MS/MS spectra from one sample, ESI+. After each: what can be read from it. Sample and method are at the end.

spec = Spectrum(title="F1", z="1+", prec_mz=338.2300, data=[(81.0700, 199, "C6H9+"), (85.0285, 999, "C4H5O2+"), (93.0699, 214, "C7H9+"), (95.0856, 253, "C7H11+"), (107.0855, 190, "C8H11+"), (109.1013, 154, "C8H13+"), (149.1326, 207, "C11H17+"), (167.0703, 364, "C9H11O3+"), (279.1586, 226, "C16H23O4+"), (338.2328, 628, "C19H32NO4+ precursor")])
ID: Ion C19H32NO4+, likely [M+H]+ of C19H31NO4; structure open. Class: Fatty Acyls. tR 2.9 min.

spec = Spectrum(title="F2", z="1+", prec_mz=466.1982, data=[(123.0804, 172, "C8H11O+"), (125.0962, 215, "C8H13O+"), (163.0866, 182, "C9H11N2O+"), (227.1278, 246, "C12H19O4+"), (245.1379, 229, "C12H21O5+"), (251.1252, 280, "C9H19N2O6+"), (285.1224, 242, "C16H17N2O3+"), (304.1169, 257, "C16H18NO5+"), (406.1771, 225, "C23H24N3O4+"), (466.1963, 999, "C25H28N3O6+ precursor")])
ID: Ion C25H28N3O6+, likely [M+H]+ of C25H27N3O6; structure open. A better scan would help confirm this. tR 2.9 min.
Candidates for C25H27N3O6 [M+H]+, with the chance of each: Uroerythrin, C=CC1=C(C)C(=O)N=C1C=c1[nH]c(=Cc2[nH]c(O)c(C)c2CCC(=O)O)c(CCC(=O)O)c1C (24%) | C=CC1=C(C)C(=Cc2[nH]c(C=C3NC(=O)C(C)=C3CCC(=O)O)c(CCC(=O)O)c2C)NC1=O (20%) | other (56%)

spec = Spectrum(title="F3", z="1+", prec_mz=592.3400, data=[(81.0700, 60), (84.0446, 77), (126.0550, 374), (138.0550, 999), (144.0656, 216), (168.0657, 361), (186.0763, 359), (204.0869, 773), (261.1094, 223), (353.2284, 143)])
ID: By mass alone: 144.0656 C6H10NO3+, 84.0446 C4H6NO+, 81.0700 C6H9+. Formula candidates: C32H51NO7P+ (97% of fragment height). tR 3.0 min.

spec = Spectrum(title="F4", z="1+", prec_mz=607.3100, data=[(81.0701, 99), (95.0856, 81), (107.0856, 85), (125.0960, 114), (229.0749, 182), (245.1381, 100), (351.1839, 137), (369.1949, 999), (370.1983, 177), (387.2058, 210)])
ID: By mass alone: 107.0856 C8H11+, 95.0856 C7H11+, 81.0701 C6H9+. tR 3.0 min.

spec = Spectrum(title="F5", z="1+", prec_mz=466.3144, data=[(76.0396, 380, "C2H6NO2+"), (95.0855, 281, "C7H11+"), (107.0856, 279, "C8H11+"), (126.0220, 810), (158.0813, 290, "C7H12NO3+"), (209.1329, 380, "C16H17+"), (319.2418, 440, "C24H31+"), (337.2522, 759, "C24H33O+"), (412.2850, 999, "C26H38NO3+"), (413.2898, 323)])
ID: [M+H]+ of C26H43NO6; probably glycocholic acid, CC(CCC(=O)NCC(=O)O)C1CCC2C3C(O)CC4CC(O)CCC4(C)C3CC(O)C12C or a near isomer. Class: Steroids and steroid derivatives. tR 3.0 min.
Candidates for C26H43NO6 [M+H]+, with the chance of each: CC(CCC(=O)NCC(=O)O)C1CCC2C3(O)CCC4CC(O)CCC4(C)C3CC(O)C12C (7%) | glycocholic acid, CC(CCC(=O)NCC(=O)O)C1CCC2C3C(O)CC4CC(O)CCC4(C)C3CC(O)C12C (4%) | glycohyocholic acid, CC(CCC(=O)NCC(=O)O)C1CCC2C3C(O)C(O)C4CC(O)CCC4(C)C3CCC12C (3%) | other (86%)

spec = Spectrum(title="F6", z="1+", prec_mz=364.2695, data=[(67.0546, 851, "C5H7+"), (71.0858, 834, "C5H11+"), (79.0544, 770, "C6H7+"), (81.0701, 862, "C6H9+"), (93.0699, 927, "C7H9+"), (95.0855, 697, "C7H11+"), (99.0805, 885, "C6H11O+"), (109.1012, 717, "C8H13+"), (125.0961, 706, "C8H13O+"), (277.2158, 999)])
ID: Ion C18H38NO6+, likely [M+NH4]+ of C18H34O6; structure open. tR 3.1 min.

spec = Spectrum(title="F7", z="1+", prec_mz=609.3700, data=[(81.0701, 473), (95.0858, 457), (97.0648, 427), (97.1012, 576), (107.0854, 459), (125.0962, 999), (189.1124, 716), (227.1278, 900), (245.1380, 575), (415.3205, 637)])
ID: By mass alone: 107.0854 C8H11+, 97.1012 C7H13+, 95.0858 C7H11+, 81.0701 C6H9+. tR 3.2 min.

spec = Spectrum(title="F8", z="1+", prec_mz=533.2900, data=[(81.0701, 147, "C6H9+"), (83.0857, 120, "C6H11+"), (93.0699, 119, "C7H9+"), (95.0855, 152, "C7H11+"), (107.0854, 131, "C8H11+"), (125.0962, 182, "C8H13O+"), (227.1274, 122, "C12H19O4+"), (305.1559, 166, "C12H26NaO7+"), (363.1628, 267), (533.2930, 999, "C24H46NaO11+ precursor")])
ID: Ion C24H46NaO11+, likely [M+Na]+ of C24H46O11; structure open. This ion alone may not settle the call. tR 3.2 min.

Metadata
Organism or sample type: Homo sapiens
Acquired on: Q Exactive
Study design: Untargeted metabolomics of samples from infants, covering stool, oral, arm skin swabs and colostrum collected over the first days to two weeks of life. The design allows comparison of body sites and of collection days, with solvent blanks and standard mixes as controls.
Run details: material: feces; time: day 5; extract: ethanol-water (9:1); method: C18 reverse phase, positive ESI, Q Exactive
Repository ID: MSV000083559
